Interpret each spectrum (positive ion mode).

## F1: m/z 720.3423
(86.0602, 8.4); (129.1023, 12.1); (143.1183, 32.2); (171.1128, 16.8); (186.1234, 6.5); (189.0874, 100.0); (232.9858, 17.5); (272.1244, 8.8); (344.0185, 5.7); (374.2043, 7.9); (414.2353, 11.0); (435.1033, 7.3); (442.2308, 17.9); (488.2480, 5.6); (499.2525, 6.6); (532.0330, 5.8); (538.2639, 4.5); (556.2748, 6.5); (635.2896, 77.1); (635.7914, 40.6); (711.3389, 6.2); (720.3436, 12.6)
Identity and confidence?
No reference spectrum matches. No confident formula. Low-mass fragments fit 171.1128 C8H15N2O2+, 143.1183 C7H15N2O+, 129.1023 C6H13N2O+, 86.0602 C4H8NO+. CE 20.

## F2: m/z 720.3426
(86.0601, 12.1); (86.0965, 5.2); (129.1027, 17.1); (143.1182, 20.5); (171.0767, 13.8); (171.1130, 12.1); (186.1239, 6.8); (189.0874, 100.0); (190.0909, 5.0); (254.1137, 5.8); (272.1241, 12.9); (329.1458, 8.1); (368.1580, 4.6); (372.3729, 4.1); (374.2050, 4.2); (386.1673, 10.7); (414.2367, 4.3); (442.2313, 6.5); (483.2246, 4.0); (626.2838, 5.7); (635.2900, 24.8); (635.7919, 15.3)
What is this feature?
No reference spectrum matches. No confident formula. Low-mass fragments fit 171.1130 C8H15N2O2+, 171.0767 C7H11N2O3+, 143.1182 C7H15N2O+, 129.1027 C6H13N2O+, 86.0965 C5H12N+, 86.0601 C4H8NO+. CE 25.

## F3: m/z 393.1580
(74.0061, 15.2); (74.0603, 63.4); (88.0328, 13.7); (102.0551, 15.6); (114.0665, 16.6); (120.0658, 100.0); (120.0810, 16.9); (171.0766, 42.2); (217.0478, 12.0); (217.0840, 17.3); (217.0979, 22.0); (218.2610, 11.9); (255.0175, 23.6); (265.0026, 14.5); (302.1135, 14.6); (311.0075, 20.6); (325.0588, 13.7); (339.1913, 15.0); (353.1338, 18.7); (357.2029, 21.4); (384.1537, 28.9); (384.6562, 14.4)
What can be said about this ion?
Ion formula probably C20H26ClN2O4+. CE 20.

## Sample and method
Source given for the study: Homo sapiens
Title: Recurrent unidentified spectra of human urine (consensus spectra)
